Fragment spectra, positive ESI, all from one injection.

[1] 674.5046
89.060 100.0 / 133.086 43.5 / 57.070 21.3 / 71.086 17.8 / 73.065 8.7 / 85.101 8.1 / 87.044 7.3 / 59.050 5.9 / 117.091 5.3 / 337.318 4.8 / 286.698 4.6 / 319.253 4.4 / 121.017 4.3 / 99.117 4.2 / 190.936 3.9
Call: Tentatively CCCCCCCCCCCOCCOCCOCCOCCOCCOCCOCCOCCOCCOCCOCCO or a related isomer (C33H68O12, [M+NH4]+). (p = 0.65). Retention time: 12.3 min.
Ranked candidates for C33H68O12 [M+NH4]+: CCCCCCCCCCCOCCOCCOCCOCCOCCOCCOCCOCCOCCOCCOCCO, p=0.65; not listed, p=0.35
Assigned peaks: 57.070 C4H9+; 59.050 C3H7O+; 71.086 C5H11+; 73.065 C4H9O+; 85.101 C6H13+; 87.044 C4H7O2+; 89.060 C4H9O2+; 99.117 C7H15+; 117.091 C6H13O2+; 133.086 C6H13O3+

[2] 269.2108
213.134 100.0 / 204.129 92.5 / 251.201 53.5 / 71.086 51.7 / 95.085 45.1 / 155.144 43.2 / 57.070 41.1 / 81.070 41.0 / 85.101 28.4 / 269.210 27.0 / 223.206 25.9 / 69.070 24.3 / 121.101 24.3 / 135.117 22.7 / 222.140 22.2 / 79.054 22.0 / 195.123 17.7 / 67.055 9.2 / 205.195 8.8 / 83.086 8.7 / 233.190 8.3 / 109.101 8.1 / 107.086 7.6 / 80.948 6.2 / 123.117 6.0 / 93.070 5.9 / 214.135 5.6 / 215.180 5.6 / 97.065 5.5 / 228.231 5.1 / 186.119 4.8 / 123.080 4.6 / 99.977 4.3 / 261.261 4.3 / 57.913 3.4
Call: Precursor loses H2O to 251.201, CH2O2 to 223.206. Retention time: 12.4 min.

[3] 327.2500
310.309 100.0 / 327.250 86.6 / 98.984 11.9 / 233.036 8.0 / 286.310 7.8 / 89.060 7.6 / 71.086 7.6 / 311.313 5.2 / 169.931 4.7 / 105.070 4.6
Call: Ion formula probably C17H36NaO4+. Retention time: 12.0 min.

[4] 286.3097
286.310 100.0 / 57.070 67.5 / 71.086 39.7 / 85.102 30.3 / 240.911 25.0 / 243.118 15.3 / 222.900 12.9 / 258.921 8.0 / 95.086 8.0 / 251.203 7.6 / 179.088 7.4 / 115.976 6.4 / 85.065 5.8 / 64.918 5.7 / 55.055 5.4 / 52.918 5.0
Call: Formula candidates: C18H40NO+ (score 0.55, explains 50%). If C18H40NO+: assigned ions: 95.086 C7H11+, 85.102 C6H13+, 85.065 C5H9O+, 71.086 C5H11+, 57.070 C4H9+, 55.055 C4H7+. Retention time: 12.2 min.

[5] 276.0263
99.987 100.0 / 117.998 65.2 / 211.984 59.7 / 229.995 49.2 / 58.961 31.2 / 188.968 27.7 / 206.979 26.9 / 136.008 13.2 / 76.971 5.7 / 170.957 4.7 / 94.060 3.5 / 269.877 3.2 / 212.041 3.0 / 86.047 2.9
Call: Likely inorganic or metal-containing ion. (p = 0.80). Retention time: 12.3 min.

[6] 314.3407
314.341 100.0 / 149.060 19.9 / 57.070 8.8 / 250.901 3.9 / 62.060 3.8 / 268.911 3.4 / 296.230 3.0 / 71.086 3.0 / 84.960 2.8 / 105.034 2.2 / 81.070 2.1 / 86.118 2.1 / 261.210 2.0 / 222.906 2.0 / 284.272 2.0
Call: Not annotated. Retention time: 12.3 min.

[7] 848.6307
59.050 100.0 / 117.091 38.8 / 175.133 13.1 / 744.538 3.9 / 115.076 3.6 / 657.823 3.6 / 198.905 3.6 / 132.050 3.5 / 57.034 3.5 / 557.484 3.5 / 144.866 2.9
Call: [M+NH4]+ of C42H86O15, probably CC(O)COC(C)COC(C)COC(C)COC(C)COC(C)COC(C)COC(C)COC(C)COC(C)COC(C)COC(C)COC(C)COC(C)CO. (p = 0.79). Retention time: 11.8 min.
Ranked candidates for C42H86O15 [M+NH4]+: CC(O)COC(C)COC(C)COC(C)COC(C)COC(C)COC(C)COC(C)COC(C)COC(C)COC(C)COC(C)COC(C)COC(C)CO, p=0.79; not listed, p=0.21
Assigned peaks: 59.050 C3H7O+; 117.091 C6H13O2+; 175.133 C9H19O3+

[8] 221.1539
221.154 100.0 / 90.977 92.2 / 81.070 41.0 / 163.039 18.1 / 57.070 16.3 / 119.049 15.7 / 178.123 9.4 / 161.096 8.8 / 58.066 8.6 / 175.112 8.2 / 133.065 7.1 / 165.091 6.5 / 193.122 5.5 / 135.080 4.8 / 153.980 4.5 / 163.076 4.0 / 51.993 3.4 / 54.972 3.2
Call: Ion formula probably C14H21O2+. Retention time: 12.0 min.

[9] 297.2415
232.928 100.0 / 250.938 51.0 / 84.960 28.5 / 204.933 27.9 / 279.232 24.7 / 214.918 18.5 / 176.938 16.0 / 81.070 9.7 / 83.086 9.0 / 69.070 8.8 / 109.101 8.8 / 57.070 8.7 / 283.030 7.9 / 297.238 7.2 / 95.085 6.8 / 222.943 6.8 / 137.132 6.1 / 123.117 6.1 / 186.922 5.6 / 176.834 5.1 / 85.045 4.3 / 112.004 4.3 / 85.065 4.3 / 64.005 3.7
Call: Likely inorganic or metal-containing ion. (p = 0.80). Retention time: 12.1 min.

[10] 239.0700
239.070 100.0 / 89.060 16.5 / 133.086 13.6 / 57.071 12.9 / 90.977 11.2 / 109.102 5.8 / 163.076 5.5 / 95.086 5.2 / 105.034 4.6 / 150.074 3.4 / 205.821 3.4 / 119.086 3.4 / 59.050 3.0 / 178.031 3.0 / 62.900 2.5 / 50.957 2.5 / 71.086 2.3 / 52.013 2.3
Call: Ion formula probably C15H11O3+. This spectrum alone may not be enough to confirm it. Retention time: 12.3 min.

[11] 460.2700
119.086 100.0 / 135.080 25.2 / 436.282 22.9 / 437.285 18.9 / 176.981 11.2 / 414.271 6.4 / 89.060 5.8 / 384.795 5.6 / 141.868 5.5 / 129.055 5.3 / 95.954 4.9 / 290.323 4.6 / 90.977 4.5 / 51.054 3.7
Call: Formula candidates: C26H38NO6+ (score 0.17, explains 41%). Retention time: 12.2 min.

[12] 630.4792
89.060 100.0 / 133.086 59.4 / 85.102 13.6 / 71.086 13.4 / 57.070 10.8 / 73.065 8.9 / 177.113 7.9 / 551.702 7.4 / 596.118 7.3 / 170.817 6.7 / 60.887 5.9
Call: Tentatively CCCCCCCCCCCOCCOCCOCCOCCOCCOCCOCCOCCOCCOCCO or a related isomer (C31H64O11, [M+NH4]+). (p = 0.59). Retention time: 12.4 min.
Ranked candidates for C31H64O11 [M+NH4]+: CCCCCCCCCCCOCCOCCOCCOCCOCCOCCOCCOCCOCCOCCO, p=0.59; not listed, p=0.41
Assigned peaks: 57.070 C4H9+; 71.086 C5H11+; 73.065 C4H9O+; 85.102 C6H13+; 89.060 C4H9O2+; 133.086 C6H13O3+; 177.113 C8H17O4+

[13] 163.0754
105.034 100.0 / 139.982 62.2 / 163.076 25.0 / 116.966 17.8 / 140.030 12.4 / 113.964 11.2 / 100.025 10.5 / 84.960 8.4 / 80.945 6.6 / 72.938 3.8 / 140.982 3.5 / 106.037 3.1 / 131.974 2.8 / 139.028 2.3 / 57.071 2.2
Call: Composition C10H11O2+; not identified further. Retention time: 11.9 min.

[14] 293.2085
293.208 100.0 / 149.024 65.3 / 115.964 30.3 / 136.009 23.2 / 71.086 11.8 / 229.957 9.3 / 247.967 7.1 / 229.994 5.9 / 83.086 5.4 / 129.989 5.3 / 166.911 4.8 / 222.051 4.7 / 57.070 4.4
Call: Composition C16H30NaO3+; not identified further. This ion alone may not settle the call. Retention time: 11.9 min.

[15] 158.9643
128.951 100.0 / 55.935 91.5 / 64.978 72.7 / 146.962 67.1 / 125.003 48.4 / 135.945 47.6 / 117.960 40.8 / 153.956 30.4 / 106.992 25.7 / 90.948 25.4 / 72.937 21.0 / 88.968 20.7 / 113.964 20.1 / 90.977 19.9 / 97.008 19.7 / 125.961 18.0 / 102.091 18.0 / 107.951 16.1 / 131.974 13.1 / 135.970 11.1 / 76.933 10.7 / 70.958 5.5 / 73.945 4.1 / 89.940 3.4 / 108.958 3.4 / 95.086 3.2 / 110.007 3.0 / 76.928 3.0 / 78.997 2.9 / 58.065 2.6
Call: Likely inorganic or metal-containing ion. (p = 0.80). Retention time: 11.9 min.

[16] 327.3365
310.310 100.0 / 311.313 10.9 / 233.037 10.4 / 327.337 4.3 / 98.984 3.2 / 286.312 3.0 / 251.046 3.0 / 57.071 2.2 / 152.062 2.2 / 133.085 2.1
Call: Precursor loses NH3 to 310.310. Formula candidates: C20H43N2O+ (score 0.89, explains 49%). Top candidate: [M+H]+ of C20H42N2O. Retention time: 11.8 min.

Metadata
Acquired on: Q-Exactive plus
Study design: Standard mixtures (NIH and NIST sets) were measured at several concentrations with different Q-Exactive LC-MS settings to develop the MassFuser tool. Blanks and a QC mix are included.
Run type: blank
Title: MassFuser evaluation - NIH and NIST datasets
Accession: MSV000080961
